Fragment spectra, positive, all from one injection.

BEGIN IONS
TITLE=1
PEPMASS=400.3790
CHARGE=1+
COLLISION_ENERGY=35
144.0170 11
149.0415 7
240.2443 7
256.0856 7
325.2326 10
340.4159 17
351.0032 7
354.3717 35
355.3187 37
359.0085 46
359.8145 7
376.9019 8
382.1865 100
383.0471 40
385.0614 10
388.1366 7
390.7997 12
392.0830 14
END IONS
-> Best ion formula, uncertain: C24H50NO3+. Much of the strong signal is not assigned to this ion. Observed at 4990 s.

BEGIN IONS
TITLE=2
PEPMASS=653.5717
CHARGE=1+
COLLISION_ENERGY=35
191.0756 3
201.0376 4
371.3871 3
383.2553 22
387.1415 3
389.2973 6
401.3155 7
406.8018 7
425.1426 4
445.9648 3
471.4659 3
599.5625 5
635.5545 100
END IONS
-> Best ion formula, uncertain: C40H77O6+. Observed at 5433 s.

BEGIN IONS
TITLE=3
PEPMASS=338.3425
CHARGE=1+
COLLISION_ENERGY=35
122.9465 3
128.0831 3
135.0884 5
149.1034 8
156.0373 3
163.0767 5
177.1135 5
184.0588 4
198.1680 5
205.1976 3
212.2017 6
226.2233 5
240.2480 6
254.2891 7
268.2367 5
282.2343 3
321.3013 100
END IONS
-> Ranked ion formulas (unconfirmed): C22H44NO+, score 0.14. Observed at 5390 s.

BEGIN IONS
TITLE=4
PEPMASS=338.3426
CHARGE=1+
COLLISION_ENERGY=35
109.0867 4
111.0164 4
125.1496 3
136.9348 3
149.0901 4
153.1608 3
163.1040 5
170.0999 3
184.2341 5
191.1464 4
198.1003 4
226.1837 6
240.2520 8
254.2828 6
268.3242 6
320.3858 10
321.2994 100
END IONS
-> Best ion formula, uncertain: C22H44NO+. May be an in-source fragment. Much of the strong signal is not assigned to this ion. Observed at 5367 s.

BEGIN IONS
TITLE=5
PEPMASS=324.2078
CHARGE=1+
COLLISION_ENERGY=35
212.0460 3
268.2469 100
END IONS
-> Best ion formula, uncertain: C20H26N3O+. A better scan would help confirm this. Much of the strong signal is not assigned to this ion. Observed at 4896 s.

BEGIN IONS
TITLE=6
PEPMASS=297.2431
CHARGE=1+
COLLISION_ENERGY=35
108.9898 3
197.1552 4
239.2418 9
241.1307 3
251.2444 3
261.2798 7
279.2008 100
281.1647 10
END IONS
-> Best ion formula, uncertain: C18H33O3+. A better scan would help confirm this. Much of the strong signal is not assigned to this ion. Observed at 5341 s.

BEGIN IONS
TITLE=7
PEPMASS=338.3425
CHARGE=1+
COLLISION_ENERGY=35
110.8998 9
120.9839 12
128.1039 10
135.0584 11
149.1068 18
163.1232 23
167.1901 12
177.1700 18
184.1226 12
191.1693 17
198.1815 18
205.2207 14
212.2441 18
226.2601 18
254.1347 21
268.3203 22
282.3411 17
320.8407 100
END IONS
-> Best ion formula, uncertain: C22H44NO+. May be an in-source fragment. Much of the strong signal is not assigned to this ion. Observed at 5364 s.

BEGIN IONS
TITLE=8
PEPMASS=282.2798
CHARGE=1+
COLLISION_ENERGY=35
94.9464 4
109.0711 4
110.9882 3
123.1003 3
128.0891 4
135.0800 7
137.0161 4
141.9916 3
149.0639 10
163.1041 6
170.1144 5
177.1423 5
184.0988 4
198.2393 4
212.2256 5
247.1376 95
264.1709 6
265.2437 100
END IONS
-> Best ion formula, uncertain: C18H36NO+. A better scan would help confirm this. Much of the strong signal is not assigned to this ion. Observed at 5350 s.

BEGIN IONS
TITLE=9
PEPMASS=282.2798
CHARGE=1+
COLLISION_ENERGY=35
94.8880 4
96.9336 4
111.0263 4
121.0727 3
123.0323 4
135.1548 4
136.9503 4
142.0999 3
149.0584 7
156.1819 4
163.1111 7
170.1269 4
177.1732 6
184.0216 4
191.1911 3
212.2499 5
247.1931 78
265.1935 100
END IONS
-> Best ion formula, uncertain: C18H36NO+. A better scan would help confirm this. Much of the strong signal is not assigned to this ion. Observed at 5375 s.

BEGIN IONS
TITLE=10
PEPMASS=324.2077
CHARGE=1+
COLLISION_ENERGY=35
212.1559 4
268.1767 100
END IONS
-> Best ion formula, uncertain: C20H26N3O+. A better scan would help confirm this. Much of the strong signal is not assigned to this ion. Observed at 4892 s.

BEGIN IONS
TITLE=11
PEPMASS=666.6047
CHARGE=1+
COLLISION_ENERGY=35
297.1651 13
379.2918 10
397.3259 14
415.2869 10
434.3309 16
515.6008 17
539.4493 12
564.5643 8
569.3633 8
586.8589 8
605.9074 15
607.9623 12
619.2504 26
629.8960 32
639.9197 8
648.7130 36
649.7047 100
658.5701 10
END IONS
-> Likely inorganic or metal-containing ion. Observed at 5407 s.

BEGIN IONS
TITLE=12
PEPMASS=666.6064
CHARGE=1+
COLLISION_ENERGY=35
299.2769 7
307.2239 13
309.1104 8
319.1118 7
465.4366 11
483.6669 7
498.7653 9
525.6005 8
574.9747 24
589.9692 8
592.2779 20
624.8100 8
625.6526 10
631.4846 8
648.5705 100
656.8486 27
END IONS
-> Likely inorganic or metal-containing ion. Observed at 5366 s.

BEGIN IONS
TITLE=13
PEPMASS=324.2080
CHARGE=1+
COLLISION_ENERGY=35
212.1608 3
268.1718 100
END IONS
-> Best ion formula, uncertain: C20H26N3O+. A better scan would help confirm this. Observed at 5391 s.

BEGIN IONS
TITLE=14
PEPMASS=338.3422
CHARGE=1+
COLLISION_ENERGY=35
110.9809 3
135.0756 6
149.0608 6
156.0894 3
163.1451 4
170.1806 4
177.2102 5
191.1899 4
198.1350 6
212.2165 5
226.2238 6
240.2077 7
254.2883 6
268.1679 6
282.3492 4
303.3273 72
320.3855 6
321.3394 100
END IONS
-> Best ion formula, uncertain: C22H44NO+. Observed at 5415 s.

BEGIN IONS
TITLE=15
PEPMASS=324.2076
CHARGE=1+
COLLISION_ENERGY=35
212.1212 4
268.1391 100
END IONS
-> Best ion formula, uncertain: C20H26N3O+. A better scan would help confirm this. Much of the strong signal is not assigned to this ion. Observed at 4950 s.

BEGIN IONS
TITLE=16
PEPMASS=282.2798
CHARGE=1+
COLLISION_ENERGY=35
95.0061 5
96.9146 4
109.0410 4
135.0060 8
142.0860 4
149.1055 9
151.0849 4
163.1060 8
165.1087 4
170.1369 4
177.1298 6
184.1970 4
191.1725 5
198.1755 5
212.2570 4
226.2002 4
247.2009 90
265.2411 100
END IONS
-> Best ion formula, uncertain: C18H36NO+. A better scan would help confirm this. Observed at 5378 s.

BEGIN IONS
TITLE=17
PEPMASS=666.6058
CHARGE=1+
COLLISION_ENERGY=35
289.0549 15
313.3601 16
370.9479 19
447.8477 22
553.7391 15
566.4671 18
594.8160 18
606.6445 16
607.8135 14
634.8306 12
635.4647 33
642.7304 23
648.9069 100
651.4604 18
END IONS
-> Likely inorganic or metal-containing ion. Observed at 5149 s.

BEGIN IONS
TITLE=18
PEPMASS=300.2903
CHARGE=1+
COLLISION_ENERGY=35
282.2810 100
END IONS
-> Best ion formula, uncertain: C18H38NO2+. Observed at 5364 s.

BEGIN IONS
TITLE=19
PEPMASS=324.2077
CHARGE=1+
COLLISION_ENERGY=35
268.1701 100 C18H22NO+ (loss of C2H4N2)
END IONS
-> Best ion formula, uncertain: C20H26N3O+. A better scan would help confirm this. Observed at 4953 s.

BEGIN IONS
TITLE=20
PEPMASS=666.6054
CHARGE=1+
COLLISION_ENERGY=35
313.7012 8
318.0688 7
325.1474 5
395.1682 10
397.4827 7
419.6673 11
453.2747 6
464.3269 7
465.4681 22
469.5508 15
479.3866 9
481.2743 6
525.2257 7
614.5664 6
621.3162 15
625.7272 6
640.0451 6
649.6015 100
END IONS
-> Ranked ion formulas (unconfirmed): C41H80NO5+, score 0.10. Observed at 5378 s.

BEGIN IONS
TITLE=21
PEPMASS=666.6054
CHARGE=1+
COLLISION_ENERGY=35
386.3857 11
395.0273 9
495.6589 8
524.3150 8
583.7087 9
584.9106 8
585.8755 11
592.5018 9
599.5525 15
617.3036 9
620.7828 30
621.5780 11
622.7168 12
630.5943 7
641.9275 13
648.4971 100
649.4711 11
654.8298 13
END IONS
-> Likely inorganic or metal-containing ion. Observed at 5340 s.

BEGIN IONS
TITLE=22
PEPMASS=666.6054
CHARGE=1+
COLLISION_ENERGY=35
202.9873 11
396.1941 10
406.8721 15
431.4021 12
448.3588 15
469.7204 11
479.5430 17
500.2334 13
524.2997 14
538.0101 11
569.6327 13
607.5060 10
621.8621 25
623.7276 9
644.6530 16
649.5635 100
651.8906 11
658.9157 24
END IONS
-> Likely inorganic or metal-containing ion. Observed at 5296 s.

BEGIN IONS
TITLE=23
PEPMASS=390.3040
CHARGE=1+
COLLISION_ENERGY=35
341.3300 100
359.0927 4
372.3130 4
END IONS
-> Ranked ion formulas (unconfirmed): C21H44NO3S+, score 0.13. Observed at 4999 s.

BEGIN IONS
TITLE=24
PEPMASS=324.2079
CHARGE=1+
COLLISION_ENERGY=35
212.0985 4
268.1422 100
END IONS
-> Best ion formula, uncertain: C20H26N3O+. A better scan would help confirm this. Observed at 5385 s.

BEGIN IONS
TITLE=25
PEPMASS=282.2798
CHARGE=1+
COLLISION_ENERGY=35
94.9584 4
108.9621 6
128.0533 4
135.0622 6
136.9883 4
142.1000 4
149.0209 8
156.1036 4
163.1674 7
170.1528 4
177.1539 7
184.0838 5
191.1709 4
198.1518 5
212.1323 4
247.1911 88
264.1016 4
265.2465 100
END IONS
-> Best ion formula, uncertain: C18H36NO+. A better scan would help confirm this. Much of the strong signal is not assigned to this ion. Observed at 5352 s.

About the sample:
MS platform: LTQ-FT (Thermo Fisher Scientific)
Sample metadata: a blank or control run
Study: LC-MS analysis of parsley
Repository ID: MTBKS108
